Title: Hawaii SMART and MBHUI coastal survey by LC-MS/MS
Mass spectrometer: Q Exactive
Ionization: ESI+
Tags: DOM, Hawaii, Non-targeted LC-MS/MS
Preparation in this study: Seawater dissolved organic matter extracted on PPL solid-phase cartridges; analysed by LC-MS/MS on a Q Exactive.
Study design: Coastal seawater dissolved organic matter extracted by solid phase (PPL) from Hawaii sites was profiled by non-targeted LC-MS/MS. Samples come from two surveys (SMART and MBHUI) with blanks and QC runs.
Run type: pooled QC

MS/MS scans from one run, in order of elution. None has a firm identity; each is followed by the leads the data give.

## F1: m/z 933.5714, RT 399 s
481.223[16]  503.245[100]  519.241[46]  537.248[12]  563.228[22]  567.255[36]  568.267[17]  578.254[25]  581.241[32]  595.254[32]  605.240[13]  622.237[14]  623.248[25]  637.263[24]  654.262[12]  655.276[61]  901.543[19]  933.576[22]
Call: Formula: undetermined. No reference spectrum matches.

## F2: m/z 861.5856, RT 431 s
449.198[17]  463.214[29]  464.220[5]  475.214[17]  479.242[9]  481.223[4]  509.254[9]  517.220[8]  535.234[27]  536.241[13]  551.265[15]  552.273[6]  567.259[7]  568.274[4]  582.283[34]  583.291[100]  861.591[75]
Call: Main product ions: 583.291 C34H39N4O5+, 535.234 C32H31N4O4+, 463.214 C29H27N4O2+. Best ion formula, uncertain: C54H77N4O5+.
Structure candidates for C54H76N4O5 [M+H]+, most likely first: 0.09 CCc1c(C)c2[nH]c1=Cc1[nH]c3c(c1C)C(=O)C(C(=O)OC)C3=C1NC(=Cc3[nH]c(c(C)c3C)C=2)C(C)C1CCC(=O)OCC=C(C)CCCC(C)CCCC(C)CCCC(C)C; 0.03 CCC1c2cc3cc4c([nH]3)c(c3nc(cc5[nH]c(cc(n2)C1C)c(C(C)=O)c5C)C(C)C3CCC(=O)OCC=C(C)CCCC(C)CCCC(C)CCCC(C)C)C(C(=O)OC)C4; 0.03 C=Cc1c2[nH]c(c1C)C=C1NC(C3=c4[nH]c(c(C)c4=C(O)C3C(=O)OC)C=c3[nH]c(c(C)c3CC)=C2)C(CCC(=O)OCC=C(C)CCCC(C)CCCC(C)CCCCC)C1C; 0.85 something else

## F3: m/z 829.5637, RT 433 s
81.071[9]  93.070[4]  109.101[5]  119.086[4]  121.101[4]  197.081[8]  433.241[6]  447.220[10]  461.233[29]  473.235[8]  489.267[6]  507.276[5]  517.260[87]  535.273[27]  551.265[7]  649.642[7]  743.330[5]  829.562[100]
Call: Fragments with one fitting formula: 109.101 C8H13+, 93.070 C7H9+, 81.071 C6H9+. Formula: undetermined. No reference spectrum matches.

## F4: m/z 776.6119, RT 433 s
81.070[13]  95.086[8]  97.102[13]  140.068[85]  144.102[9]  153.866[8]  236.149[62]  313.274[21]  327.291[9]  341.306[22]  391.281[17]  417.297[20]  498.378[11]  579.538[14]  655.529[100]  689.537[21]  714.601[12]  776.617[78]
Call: Fragments with one fitting formula: 97.102 C7H13+, 95.086 C7H11+, 81.070 C6H9+. Formula: undetermined. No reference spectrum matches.

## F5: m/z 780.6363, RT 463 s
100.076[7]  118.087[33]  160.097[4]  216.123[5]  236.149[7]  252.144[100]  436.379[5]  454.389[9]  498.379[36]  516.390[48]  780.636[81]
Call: Best ion formula, uncertain: C46H86NO8+.

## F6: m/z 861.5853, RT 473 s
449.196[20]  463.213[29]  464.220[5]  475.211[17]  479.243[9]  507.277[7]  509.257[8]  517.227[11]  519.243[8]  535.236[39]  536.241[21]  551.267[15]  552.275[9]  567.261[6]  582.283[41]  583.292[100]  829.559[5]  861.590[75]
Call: Assigned ions: 583.292 C34H39N4O5+, 535.236 C32H31N4O4+. Best ion formula, uncertain: C54H77N4O5+.
Structure candidates for C54H76N4O5 [M+H]+, most likely first: 0.09 CCc1c(C)c2[nH]c1=Cc1[nH]c3c(c1C)C(=O)C(C(=O)OC)C3=C1NC(=Cc3[nH]c(c(C)c3C)C=2)C(C)C1CCC(=O)OCC=C(C)CCCC(C)CCCC(C)CCCC(C)C; 0.03 CCC1c2cc3cc4c([nH]3)c(c3nc(cc5[nH]c(cc(n2)C1C)c(C(C)=O)c5C)C(C)C3CCC(=O)OCC=C(C)CCCC(C)CCCC(C)CCCC(C)C)C(C(=O)OC)C4; 0.03 C=Cc1c2[nH]c(c1C)C=C1NC(C3=c4[nH]c(c(C)c4=C(O)C3C(=O)OC)C=c3[nH]c(c(C)c3CC)=C2)C(CCC(=O)OCC=C(C)CCCC(C)CCCC(C)CCCCC)C1C; 0.85 something else

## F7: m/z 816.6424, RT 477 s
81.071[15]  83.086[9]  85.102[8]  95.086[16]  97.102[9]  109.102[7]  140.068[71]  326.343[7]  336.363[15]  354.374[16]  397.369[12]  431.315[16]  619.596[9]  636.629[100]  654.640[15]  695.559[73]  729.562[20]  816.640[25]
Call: Fragments with one fitting formula: 95.086 C7H11+, 83.086 C6H11+, 81.071 C6H9+. Formula: undetermined. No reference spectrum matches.

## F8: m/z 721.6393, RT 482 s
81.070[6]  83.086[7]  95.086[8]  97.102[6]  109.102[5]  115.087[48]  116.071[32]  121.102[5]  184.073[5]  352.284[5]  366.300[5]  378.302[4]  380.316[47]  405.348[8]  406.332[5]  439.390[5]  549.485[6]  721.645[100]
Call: Fragments with one fitting formula: 116.071 C5H10NO2+, 115.087 C5H11N2O+, 95.086 C7H11+. Formula: undetermined. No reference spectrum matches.

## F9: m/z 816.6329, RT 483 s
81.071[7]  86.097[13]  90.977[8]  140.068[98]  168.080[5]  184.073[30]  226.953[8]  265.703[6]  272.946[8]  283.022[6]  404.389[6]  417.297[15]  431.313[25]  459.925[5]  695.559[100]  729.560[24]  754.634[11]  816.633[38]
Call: Fragments with one fitting formula: 86.097 C5H12N+, 81.071 C6H9+. Formula: undetermined. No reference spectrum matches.

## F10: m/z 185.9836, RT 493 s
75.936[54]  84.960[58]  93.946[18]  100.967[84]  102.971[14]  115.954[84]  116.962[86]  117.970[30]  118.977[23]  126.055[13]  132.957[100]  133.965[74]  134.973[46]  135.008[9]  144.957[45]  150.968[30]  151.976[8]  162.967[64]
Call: Likely inorganic or metal-containing ion.
